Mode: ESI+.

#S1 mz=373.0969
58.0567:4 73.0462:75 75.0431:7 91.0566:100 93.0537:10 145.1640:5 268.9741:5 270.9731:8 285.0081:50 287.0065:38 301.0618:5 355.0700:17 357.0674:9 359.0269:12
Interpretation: Likely siloxane background ion. Confidence 0.95. Observed at 21.7 min.

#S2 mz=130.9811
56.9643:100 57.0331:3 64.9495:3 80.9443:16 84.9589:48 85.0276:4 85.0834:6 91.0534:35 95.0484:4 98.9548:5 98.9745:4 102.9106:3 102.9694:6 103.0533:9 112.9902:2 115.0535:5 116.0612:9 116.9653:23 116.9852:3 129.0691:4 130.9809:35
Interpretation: No confident formula. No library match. Observed at 21.7 min.

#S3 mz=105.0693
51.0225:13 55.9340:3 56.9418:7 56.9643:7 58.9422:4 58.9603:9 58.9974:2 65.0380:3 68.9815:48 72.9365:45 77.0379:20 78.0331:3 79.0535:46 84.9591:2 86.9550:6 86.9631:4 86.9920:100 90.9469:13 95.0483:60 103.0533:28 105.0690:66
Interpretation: Ion formula probably C8H9+. Observed at 21.7 min.

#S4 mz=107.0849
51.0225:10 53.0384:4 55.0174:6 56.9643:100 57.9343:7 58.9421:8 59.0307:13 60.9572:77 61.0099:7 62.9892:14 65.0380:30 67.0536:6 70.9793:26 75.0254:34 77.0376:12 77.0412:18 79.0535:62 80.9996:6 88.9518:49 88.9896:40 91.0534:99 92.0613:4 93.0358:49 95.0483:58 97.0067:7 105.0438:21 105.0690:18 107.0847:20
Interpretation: Ion formula probably C8H11+. Another ion of the same compound would help confirm this. Much of the strong signal is not assigned to this ion. Observed at 21.7 min.

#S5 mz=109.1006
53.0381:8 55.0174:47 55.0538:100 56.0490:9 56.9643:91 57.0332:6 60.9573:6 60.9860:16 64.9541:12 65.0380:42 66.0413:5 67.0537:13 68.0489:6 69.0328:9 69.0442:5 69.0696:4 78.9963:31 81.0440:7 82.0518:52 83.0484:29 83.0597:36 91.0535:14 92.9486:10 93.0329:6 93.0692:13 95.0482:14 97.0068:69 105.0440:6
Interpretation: Ion formula probably C8H13+. Possibly formed in the source. Much of the strong signal is not assigned to this ion. Observed at 21.7 min.

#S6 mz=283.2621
55.0538:30[C4H7+] 57.0332:11[C3H5O+] 57.0694:67[C4H9+] 67.0536:25[C5H7+] 69.0693:56[C5H9+] 71.0849:38[C5H11+] 81.0693:36[C6H9+] 83.0848:46[C6H11+] 84.9589:12 85.1003:17[C6H13+] 89.0594:11 93.0691:24[C7H9+] 95.0848:33[C7H11+] 97.0643:11[C6H9O+] 97.1004:24[C7H13+] 107.0844:15[C8H11+] 109.1006:13[C8H13+] 111.0798:9[C7H11O+] 121.1000:18[C9H13+] 123.1163:10[C9H15+] 134.0956:19 135.0994:12 135.1159:21[C10H15+] 149.1316:12[C11H17+] 266.9976:19 268.9774:100 269.9784:10 283.2617:18[C18H35O2+ (precursor)]
Interpretation: Composition C18H35O2+; not identified further. Confidence 1.00. Observed at 21.7 min.

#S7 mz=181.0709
55.0539:13[C4H7+] 56.9644:7 67.0286:7[C3H3N2+] 67.0538:6[C5H7+] 69.0443:8[C3H5N2+] 79.0537:10 81.0694:7 84.9592:26 93.0694:7 95.0486:7 96.0550:6[C4H6N3+ (loss of C3H3NO2)] 107.0851:7 108.0551:7[C5H6N3+ (loss of C2H3NO2)] 121.1007:7 124.0501:37[C5H6N3O+ (loss of C2H3NO)] 135.0659:7[C6H7N4+ (loss of CH2O2)] 137.0817:10[C6H9N4+ (loss of CO2)] 138.0658:9[C6H8N3O+ (loss of HNCO)] 142.0606:9[C5H8N3O2+ (loss of C2HN)] 149.0228:15 149.0446:6[C6H5N4O+ (loss of CH4O)] 153.0694:8 163.0386:9 163.0606:7[C7H7N4O+ (loss of H2O)] 166.9453:5 167.0552:34[C6H7N4O2+ (loss of CH2)] 169.0348:5 181.0713:100[C7H9N4O2+ (precursor)]
Interpretation: Likely formula C7H8N4O2 ([M+H]+, ion C7H9N4O2+). Likely class: Imidazopyrimidines. Confidence 0.73. Observed at 21.7 min.
Chance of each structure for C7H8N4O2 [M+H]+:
Paraxanthine, Cn1c(O)nc2ncn(C)c2c1=O, p=0.22
Theophylline, Cn1c(=O)c2[nH]cnc2n(C)c1=O, p=0.15
Theobromine, Cn1cnc2c1c(=O)[nH]c(=O)n2C, p=0.05
something else, p=0.58

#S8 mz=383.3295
55.9297:3 57.0692:13[C4H9+] 67.0536:4[C5H7+] 69.0693:5[C5H9+] 71.0848:7[C5H11+] 81.0690:32[C6H9+] 83.0847:6[C6H11+] 93.0688:5[C7H9+] 95.0846:15[C7H11+] 97.1004:3[C7H13+] 107.0479:7[C7H7O+] 107.0846:4[C8H11+] 109.1002:9[C8H13+] 111.1166:3[C8H15+] 121.1002:4[C9H13+] 123.1152:4[C9H15+] 135.1157:8[C10H15+] 147.1160:4[C11H15+] 149.1309:4[C11H17+] 157.1000:5[C12H13+] 161.0942:4[C11H13O+] 163.1469:6[C12H19+] 175.1111:6[C12H15O+] 199.1440:3 247.2414:8 327.0761:6 365.3176:3[C27H41+ (loss of H2O)] 383.3292:100[C27H43O+ (precursor)]
Interpretation: [M+H]+ of C27H42O; a weak lead is 3,5-cholestadien-7-one, CC(C)CCCC(C)C1CCC2C3C(=O)C=C4C=CCCC4(C)C3CCC12C or something close to it. Confidence 0.52. Observed at 21.7 min.
Chance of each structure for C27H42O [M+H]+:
3,5-cholestadien-7-one, CC(C)CCCC(C)C1CCC2C3C(=O)C=C4C=CCCC4(C)C3CCC12C, p=0.41
CC(C)CCCC(C)C1CCC2C3=CC=C4CC(=O)CCC4(C)C3CCC21C, p=0.20
CC(C)CCCC(C)C1CCC2C3=CC(=O)C4CC=CCC4(C)C3CCC21C, p=0.06
something else, p=0.33

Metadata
Species: Homo sapiens
MS platform: Orbitrap Fusion Lumos
This injection: method: C18 HSS T3, positive mode; group: suite 2 material B; material: plasma (NIST RM 8231 suite); extract: cold ethanol protein precipitation
Study: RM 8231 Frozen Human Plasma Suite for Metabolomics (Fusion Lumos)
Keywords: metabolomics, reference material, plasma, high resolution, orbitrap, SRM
